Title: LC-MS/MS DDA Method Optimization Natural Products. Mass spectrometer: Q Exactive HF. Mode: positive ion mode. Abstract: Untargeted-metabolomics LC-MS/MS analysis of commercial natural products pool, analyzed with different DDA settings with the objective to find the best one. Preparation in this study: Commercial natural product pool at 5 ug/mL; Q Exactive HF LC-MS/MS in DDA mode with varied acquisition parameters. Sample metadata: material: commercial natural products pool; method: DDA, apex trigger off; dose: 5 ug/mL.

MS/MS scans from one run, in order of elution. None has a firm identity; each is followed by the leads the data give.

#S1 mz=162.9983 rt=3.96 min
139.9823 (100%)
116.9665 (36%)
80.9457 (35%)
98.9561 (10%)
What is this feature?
Likely inorganic or metal-containing ion.

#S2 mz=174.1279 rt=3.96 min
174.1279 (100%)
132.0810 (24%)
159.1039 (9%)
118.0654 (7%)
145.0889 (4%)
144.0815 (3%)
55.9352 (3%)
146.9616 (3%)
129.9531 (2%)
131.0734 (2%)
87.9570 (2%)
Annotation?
Fragment formulas: 144.0815 C10H10N+, 132.0810 C9H10N+, 118.0654 C8H8N+. [M+H]+ of C12H15N; probably 2,2,4-Trimethyl-1,2-dihydroquinoline, CC1=CC(C)(C)Nc2ccccc21 or a near isomer. Likely class: Quinolines and derivatives.
Candidates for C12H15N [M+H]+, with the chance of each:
  2,2,4-Trimethyl-1,2-dihydroquinoline, CC1=CC(C)(C)Nc2ccccc21: 42%
  something else: 58%

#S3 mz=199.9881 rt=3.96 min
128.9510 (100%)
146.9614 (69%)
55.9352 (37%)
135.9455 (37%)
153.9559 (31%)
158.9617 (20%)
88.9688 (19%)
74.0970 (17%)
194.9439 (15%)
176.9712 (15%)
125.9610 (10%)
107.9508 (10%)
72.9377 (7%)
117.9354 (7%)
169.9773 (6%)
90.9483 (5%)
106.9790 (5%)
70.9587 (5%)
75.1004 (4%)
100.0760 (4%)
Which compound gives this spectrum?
Likely inorganic or metal-containing ion.

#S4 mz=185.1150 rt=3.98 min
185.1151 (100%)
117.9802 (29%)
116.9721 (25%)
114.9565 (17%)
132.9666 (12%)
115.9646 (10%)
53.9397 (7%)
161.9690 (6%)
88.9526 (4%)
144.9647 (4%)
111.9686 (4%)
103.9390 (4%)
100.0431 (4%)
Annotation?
Likely inorganic or metal-containing ion.

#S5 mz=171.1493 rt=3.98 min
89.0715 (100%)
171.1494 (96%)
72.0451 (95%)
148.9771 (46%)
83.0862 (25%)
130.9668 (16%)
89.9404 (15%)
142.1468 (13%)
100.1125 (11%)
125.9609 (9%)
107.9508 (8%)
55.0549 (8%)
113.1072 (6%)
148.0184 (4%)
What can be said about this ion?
Assigned ions: 113.1072 C6H13N2+, 100.1125 C6H14N+, 89.0715 C3H9N2O+, 83.0862 C6H11+, 72.0451 C3H6NO+, 55.0549 C4H7+. C9H19N2O+; most likely C9H18N2O as [M+H]+. No structure assigned.
Candidates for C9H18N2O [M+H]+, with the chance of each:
  3-Cyclohexyl-1,1-dimethylurea, CN(C)C(=O)NC1CCCCC1: 49%
  something else: 51%

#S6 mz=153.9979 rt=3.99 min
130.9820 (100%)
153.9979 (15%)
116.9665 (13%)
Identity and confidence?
Likely inorganic or metal-containing ion.

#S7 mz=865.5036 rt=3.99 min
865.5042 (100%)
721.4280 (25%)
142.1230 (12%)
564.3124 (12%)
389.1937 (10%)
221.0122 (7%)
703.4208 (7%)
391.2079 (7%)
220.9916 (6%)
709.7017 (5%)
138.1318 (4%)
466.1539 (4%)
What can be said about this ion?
Tentatively Spiramycin, COC1C(O)CC(=O)OC(C)CC=CC=CC(OC2CCC(N(C)C)C(C)O2)C(C)CC(CC=O)C1OC1OC(C)C(OC2CC(C)(O)C(O)C(C)O2)C(N(C)C)C1O (C43H74N2O14, [M+Na]+). Likely class: Organooxygen compounds. This scan alone may not settle the call.
Candidates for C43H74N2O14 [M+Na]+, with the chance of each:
  Spiramycin, COC1C(O)CC(=O)OC(C)CC=CC=CC(OC2CCC(N(C)C)C(C)O2)C(C)CC(CC=O)C1OC1OC(C)C(OC2CC(C)(O)C(O)C(C)O2)C(N(C)C)C1O: 61%
  COC1C(O)OC(=O)OC(C)CC=CC=CC(OC2CCC(N(C)C)C(C)O2)C(C)CC(CC=O)C1OC1OC(C)C(OC2CC(C)(O)C(O)C(C)O2)C(N(C)C)C1C: 6%
  COC1C(O)CC(=O)OC(C)CC=CC=CC(OC2CCC(N(C)C)C(O)O2)C(C)CC(CC=O)C1OC1OC(C)C(OC2CC(C)(C)C(O)C(C)O2)C(N(C)C)C1O: 3%
  something else: 30%

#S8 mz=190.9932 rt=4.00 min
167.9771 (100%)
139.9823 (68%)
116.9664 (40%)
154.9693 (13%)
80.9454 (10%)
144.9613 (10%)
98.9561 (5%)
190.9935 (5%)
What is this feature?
Likely inorganic or metal-containing ion.
